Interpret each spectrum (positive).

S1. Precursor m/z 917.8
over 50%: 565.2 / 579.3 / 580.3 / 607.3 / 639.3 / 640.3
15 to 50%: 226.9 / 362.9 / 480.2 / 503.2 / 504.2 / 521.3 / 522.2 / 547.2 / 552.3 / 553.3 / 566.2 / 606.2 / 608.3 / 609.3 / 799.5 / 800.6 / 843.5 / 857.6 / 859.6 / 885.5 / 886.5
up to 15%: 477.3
Tentative composition C58H102NaO6+. Another ion of the same compound would help confirm this. Observed at 695 s.

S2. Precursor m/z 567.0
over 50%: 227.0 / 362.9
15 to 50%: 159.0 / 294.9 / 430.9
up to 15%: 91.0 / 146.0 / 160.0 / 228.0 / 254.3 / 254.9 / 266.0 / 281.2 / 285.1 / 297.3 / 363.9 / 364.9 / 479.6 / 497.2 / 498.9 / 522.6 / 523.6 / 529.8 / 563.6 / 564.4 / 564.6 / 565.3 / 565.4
Likely inorganic or metal-containing ion. Estimated probability 0.80. Observed at 746 s.

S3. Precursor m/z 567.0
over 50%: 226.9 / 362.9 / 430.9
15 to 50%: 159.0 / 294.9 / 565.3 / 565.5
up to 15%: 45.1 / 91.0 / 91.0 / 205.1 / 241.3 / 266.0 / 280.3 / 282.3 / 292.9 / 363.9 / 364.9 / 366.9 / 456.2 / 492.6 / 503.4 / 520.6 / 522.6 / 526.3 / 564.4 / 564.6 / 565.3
Likely inorganic or metal-containing ion. A better scan would help confirm this. Estimated probability 0.72. Observed at 685 s.

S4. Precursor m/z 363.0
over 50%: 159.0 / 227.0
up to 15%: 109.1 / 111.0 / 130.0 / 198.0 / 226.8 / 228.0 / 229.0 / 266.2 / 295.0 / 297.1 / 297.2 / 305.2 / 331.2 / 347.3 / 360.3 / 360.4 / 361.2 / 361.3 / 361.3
Likely inorganic or metal-containing ion. A better scan would help confirm this. Estimated probability 0.73. Observed at 726 s.

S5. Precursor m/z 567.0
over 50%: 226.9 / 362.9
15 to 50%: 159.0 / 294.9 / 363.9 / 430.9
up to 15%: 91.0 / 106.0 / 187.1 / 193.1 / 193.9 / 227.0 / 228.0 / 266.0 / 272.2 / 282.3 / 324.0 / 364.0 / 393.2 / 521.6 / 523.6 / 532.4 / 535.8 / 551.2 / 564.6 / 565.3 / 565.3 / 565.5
Likely inorganic or metal-containing ion. Estimated probability 0.80. Observed at 747 s.

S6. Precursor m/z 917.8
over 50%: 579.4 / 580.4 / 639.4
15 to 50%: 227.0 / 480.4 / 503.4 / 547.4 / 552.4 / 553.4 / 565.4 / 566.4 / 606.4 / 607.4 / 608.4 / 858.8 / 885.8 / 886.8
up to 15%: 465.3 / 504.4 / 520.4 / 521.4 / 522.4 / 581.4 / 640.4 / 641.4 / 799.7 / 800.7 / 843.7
Tentative composition C58H102NaO6+. Another ion of the same compound would help confirm this. Observed at 726 s.

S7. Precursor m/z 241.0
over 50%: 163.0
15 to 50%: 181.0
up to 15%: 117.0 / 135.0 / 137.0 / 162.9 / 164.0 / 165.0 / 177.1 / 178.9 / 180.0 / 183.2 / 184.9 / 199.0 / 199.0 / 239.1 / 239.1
Tentative composition C9H15Cl2O3+. Estimated probability 0.61. Observed at 62 s.

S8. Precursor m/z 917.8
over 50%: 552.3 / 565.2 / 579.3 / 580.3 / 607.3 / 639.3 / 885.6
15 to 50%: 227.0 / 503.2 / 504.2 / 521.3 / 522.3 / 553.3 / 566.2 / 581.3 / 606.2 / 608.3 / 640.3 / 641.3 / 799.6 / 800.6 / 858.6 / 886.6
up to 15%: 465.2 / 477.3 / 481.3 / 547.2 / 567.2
Tentative composition C58H102NaO6+. Another ion of the same compound would help confirm this. Observed at 724 s.

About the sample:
Source: Cyanobacteria
MS platform: maXis
Preparation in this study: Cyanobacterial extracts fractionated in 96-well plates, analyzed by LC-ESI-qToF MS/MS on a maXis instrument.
Method: LC-ESI-qToF MS/MS, maXis
Project: Cyanobacteria
